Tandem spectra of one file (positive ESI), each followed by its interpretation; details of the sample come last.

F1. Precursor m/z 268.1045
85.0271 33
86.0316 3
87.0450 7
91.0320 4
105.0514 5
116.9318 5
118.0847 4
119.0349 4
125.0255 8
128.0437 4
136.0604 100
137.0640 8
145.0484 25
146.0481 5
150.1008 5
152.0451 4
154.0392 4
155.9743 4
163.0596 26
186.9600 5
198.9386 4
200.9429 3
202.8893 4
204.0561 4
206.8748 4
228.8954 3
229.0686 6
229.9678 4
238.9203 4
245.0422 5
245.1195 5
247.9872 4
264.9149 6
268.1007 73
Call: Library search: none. Formula: undetermined. tR 0.6 min.

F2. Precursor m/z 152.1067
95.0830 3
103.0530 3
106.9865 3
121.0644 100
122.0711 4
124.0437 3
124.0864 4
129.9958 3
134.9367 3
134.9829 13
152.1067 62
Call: Ion formula C9H14NO+; adduct and structure open. This scan alone may not settle the call. tR 0.6 min.
Annotated peaks: 152.1067 C9H14NO+ (precursor); 121.0644 C8H9O+ (loss of CH5N)

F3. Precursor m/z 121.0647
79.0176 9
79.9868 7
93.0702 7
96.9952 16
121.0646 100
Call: Ion formula C8H9O+; adduct and structure open. tR 0.7 min.

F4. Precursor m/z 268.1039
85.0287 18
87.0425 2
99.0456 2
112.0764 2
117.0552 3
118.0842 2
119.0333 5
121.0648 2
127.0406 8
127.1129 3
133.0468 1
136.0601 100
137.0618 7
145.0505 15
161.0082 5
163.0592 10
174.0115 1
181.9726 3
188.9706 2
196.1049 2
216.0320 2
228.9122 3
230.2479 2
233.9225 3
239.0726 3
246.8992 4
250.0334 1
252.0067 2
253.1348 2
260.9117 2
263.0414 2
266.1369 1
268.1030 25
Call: Tentatively Adenosine, Nc1ncnc2c1ncn2C1OC(CO)C(O)C1O or a related isomer (C10H13N5O4, [M+H]+). tR 0.7 min.
Annotated peaks: 268.1030 C10H14N5O4+ (precursor); 145.0505 C7H5N4+ (loss of C3H9NO4); 136.0601 C4H10NO4+ (loss of C6H4N4); 119.0333 C4H7O4+ (loss of C6H7N5); 85.0287 C4H5O2+ (loss of C6H9N5O2)
Candidates for C10H13N5O4 [M+H]+, with the chance of each: Adenosine, Nc1ncnc2c1ncn2C1OC(CO)C(O)C1O: 50%; other: 50%

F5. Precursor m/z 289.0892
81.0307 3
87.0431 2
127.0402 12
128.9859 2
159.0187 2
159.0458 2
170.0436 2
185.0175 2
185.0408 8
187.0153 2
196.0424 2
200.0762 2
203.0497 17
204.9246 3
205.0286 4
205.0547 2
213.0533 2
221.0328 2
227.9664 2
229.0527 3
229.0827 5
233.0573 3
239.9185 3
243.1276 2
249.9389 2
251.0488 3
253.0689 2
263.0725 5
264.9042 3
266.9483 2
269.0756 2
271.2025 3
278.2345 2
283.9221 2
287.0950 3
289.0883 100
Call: Ion formula C10H18NaO8+; adduct and structure open. This scan alone may not settle the call. tR 0.7 min.

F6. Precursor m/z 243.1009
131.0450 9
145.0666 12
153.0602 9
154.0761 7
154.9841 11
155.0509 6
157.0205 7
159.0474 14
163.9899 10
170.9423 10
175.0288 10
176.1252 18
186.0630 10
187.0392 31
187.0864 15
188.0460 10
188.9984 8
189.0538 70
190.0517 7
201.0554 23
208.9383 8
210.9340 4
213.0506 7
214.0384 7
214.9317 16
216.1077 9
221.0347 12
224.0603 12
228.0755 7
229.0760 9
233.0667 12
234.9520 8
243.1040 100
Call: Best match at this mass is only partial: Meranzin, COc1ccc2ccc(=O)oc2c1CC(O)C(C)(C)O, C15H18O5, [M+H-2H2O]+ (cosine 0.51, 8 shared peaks). Ranked ion formulas (unconfirmed): C15H15O3+ (29% of fragment height). Precursor loses C4H8 to 187.0392. tR 0.7 min.

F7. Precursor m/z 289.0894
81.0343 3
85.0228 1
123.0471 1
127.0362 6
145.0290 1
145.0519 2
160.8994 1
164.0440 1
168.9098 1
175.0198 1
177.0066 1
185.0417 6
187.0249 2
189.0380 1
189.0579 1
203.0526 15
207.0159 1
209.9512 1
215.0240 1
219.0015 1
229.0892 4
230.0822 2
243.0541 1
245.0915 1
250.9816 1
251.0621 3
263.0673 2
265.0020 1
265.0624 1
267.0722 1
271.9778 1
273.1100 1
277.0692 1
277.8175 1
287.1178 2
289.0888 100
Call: Best ion formula, uncertain: C10H18NaO8+. tR 0.8 min.
Annotated peaks: 289.0888 C10H18NaO8+ (precursor); 203.0526 C6H12NaO6+ (loss of C4H6O2); 189.0380 C7H9O6+ (loss of C3H9NaO2); 185.0417 C6H10NaO5+ (loss of C4H8O3); 145.0290 C9H5O2+ (loss of CH13NaO6); 127.0362 C4H8NaO3+ (loss of C6H10O5); 81.0343 C5H5O+

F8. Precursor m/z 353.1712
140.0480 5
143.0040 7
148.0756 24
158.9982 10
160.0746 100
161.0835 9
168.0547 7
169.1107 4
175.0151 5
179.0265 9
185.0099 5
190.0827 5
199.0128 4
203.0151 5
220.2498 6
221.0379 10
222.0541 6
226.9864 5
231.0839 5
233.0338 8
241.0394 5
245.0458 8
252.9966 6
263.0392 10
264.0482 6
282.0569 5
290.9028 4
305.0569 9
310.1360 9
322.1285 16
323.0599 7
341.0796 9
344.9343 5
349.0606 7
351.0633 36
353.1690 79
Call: Tentatively CNCCc1c[nH]c2ccc(OC3OC(CO)C(O)C(O)C3O)cc12 or a related isomer (C17H24N2O6, [M+H]+). This scan alone may not settle the call. tR 0.8 min.
Annotated peaks: 353.1690 C17H25N2O6+ (precursor); 322.1285 C16H20NO6+ (loss of CH5N); 222.0541 C14H8NO2+ (loss of C3H17NO4); 160.0746 C10H10NO+ (loss of C7H15NO5); 148.0756 C9H10NO+
Candidates for C17H24N2O6 [M+H]+, with the chance of each: CNCCc1c[nH]c2ccc(OC3OC(CO)C(O)C(O)C3O)cc12: 58%; CNCCc1c[nH]c2cc(OC3OC(CO)C(O)C(O)C3O)ccc12 (in silico): 3%; other: 39%

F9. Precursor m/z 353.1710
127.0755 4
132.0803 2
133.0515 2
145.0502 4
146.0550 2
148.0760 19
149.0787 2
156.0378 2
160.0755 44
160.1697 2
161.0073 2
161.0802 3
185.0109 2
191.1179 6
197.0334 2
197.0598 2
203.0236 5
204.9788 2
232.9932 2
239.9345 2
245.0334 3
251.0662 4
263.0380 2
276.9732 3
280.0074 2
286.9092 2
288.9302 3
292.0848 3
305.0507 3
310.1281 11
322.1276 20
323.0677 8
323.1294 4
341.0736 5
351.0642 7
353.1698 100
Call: Tentatively CNCCc1c[nH]c2ccc(OC3OC(CO)C(O)C(O)C3O)cc12 or a related isomer (C17H24N2O6, [M+H]+). tR 0.8 min.
Annotated peaks: 353.1698 C17H25N2O6+ (precursor); 322.1276 C16H20NO6+ (loss of CH5N); 310.1281 C15H20NO6+ (loss of C2H5N); 251.0662 C11H11N2O5+ (loss of C6H14O); 191.1179 C11H15N2O+ (loss of C6H10O5); 161.0073 C5H5O6+ (loss of C12H20N2); 160.0755 C10H10NO+ (loss of C7H15NO5); 148.0760 C9H10NO+; 145.0502 C6H9O4+; 132.0803 C9H10N+; 127.0755 C7H11O2+
Candidates for C17H24N2O6 [M+H]+, with the chance of each: CNCCc1c[nH]c2ccc(OC3OC(CO)C(O)C(O)C3O)cc12: 59%; CNCCc1c[nH]c2cc(OC3OC(CO)C(O)C(O)C3O)ccc12 (in silico): 3%; other: 38%

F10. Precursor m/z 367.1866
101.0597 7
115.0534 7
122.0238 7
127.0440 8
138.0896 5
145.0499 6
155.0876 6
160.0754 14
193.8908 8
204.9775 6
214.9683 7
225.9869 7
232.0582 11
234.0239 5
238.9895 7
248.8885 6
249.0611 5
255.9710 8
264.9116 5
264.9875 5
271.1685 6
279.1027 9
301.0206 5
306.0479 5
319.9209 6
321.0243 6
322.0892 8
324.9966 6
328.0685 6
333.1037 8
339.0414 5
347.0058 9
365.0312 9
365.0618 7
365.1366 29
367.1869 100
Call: Best ion formula, uncertain: C18H27N2O6+. This scan alone may not settle the call. tR 0.8 min.

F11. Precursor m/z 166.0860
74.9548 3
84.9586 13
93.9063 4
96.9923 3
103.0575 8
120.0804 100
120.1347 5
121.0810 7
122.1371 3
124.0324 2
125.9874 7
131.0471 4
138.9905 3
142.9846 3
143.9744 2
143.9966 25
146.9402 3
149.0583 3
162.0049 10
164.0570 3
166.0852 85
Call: Best structure, with high confidence: Phenylalanine, NC(Cc1ccccc1)C(=O)O (C9H11NO2, [M+H]+). This scan alone may not settle the call. tR 0.8 min.
Annotated peaks: 166.0852 C9H12NO2+ (precursor); 120.0804 C8H10N+ phenylalanine immonium
Candidates for C9H11NO2 [M+H]+, with the chance of each: Phenylalanine, NC(Cc1ccccc1)C(=O)O: 92%; other: 8%

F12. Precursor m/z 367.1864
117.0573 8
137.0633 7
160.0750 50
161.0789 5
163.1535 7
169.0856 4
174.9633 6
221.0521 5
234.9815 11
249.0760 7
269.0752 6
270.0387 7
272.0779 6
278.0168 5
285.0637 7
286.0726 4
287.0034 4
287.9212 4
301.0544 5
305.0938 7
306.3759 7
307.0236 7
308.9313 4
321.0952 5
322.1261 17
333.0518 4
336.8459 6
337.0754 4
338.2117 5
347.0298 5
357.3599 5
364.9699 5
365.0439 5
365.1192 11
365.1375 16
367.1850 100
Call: Ion formula C18H27N2O6+; adduct and structure open. This scan alone may not settle the call. tR 0.8 min.

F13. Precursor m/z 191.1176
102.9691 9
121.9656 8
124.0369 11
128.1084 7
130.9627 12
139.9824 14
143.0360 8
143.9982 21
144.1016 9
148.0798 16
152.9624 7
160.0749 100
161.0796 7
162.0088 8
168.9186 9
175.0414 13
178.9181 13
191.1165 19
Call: Tentatively alline, CN1CCC2(O)c3ccccc3NC12 or a related isomer (C11H14N2O, [M+H]+). tR 0.8 min.
Annotated peaks: 191.1165 C11H15N2O+ (precursor); 160.0749 C10H10NO+ (loss of CH5N)
Candidates for C11H14N2O [M+H]+, with the chance of each: alline, CN1CCC2(O)c3ccccc3NC12: 39%; N-Methylserotonin, CNCCc1c[nH]c2ccc(O)cc12: 4%; Norpsilocin, CNCCc1c[nH]c2cccc(O)c12: 4%; other: 53%

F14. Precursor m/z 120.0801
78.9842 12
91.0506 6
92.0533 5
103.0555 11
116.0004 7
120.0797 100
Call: Best ion formula, uncertain: C8H10N+. tR 0.8 min.

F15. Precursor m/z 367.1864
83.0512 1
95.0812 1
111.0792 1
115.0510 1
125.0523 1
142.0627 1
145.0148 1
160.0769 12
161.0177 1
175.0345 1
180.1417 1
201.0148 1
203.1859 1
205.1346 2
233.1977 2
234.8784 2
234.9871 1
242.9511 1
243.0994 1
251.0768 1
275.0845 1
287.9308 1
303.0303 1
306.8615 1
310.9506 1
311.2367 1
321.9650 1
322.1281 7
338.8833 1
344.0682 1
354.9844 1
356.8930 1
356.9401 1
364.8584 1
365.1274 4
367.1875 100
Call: Ion formula C18H27N2O6+; adduct and structure open. This scan alone may not settle the call. tR 0.9 min.

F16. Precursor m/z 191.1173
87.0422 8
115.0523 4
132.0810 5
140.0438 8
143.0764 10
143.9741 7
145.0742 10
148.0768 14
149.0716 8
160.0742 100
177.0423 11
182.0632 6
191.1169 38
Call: Ion formula C11H15N2O+; adduct and structure open. This scan alone may not settle the call. tR 0.9 min.

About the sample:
Sample origin: Citrus sinensis
Acquired on: maXis 4G
Study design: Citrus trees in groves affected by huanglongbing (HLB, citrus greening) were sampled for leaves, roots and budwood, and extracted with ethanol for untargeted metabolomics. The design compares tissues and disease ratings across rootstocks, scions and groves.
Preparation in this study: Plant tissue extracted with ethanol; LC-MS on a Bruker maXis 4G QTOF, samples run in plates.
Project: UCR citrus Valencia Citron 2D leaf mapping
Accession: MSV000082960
